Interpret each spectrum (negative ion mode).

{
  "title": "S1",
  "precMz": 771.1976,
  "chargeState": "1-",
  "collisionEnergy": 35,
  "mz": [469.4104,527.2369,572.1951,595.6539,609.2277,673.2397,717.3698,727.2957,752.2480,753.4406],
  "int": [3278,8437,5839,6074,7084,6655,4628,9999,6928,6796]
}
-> Tentative composition C33H39O21-. This scan alone may not settle the call. Some main peaks are unassigned, so the spectrum may be mixed. Eluted at 36.8 min.

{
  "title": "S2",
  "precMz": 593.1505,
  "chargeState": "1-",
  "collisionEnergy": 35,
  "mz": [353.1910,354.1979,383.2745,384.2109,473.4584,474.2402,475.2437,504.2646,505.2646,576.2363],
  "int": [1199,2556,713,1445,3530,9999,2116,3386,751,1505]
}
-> Ion formula C27H29O15-; adduct and structure open. This scan alone may not settle the call. Some main peaks are unassigned, so the spectrum may be mixed. Eluted at 36.8 min.

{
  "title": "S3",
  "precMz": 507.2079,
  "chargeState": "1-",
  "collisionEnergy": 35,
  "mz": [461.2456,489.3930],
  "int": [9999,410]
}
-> Ion formula C22H35O13-; adduct and structure open. This scan alone may not settle the call. Some main peaks are unassigned, so the spectrum may be mixed. Eluted at 36.7 min.

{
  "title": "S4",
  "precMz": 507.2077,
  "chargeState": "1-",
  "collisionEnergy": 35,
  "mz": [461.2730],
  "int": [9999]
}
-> Ion formula C22H35O13-; adduct and structure open. This scan alone may not settle the call. Some main peaks are unassigned, so the spectrum may be mixed. Eluted at 36.7 min.

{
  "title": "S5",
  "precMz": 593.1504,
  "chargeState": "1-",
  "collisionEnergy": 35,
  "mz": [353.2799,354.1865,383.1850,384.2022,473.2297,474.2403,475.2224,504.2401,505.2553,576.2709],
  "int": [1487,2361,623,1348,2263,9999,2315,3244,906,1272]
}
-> Ion formula C27H29O15-; adduct and structure open. This scan alone may not settle the call. Some main peaks are unassigned, so the spectrum may be mixed. Eluted at 36.9 min.

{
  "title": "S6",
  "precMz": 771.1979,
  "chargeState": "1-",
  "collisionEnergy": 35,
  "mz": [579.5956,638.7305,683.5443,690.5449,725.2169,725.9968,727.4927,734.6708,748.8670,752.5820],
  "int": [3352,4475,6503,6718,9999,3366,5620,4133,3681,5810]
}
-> Tentative composition C33H39O21-. This scan alone may not settle the call. Some main peaks are unassigned, so the spectrum may be mixed. Eluted at 36.8 min.

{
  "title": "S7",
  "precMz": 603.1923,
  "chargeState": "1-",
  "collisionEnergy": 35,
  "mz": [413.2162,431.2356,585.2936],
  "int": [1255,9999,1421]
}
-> Formula candidates: C30H37O9P2-, score 0.32. Eluted at 36.7 min.

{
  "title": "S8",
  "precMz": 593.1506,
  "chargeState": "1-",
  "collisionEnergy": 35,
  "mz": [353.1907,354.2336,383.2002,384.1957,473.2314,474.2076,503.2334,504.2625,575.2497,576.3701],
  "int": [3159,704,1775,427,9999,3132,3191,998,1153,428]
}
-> Tentative composition C27H29O15-. This scan alone may not settle the call. Some main peaks are unassigned, so the spectrum may be mixed. Eluted at 36.7 min.

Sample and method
Listed for the study as a whole: Petroselinum crispum, blank sample
Mass spectrometer: LTQ-FT (Thermo Fisher Scientific)
Sample: organism: Petroselinum crispum; treatment: cultivation shelf grown, 34S labeled; tissue: root
Title: LC-MS analysis of parsley
Accession: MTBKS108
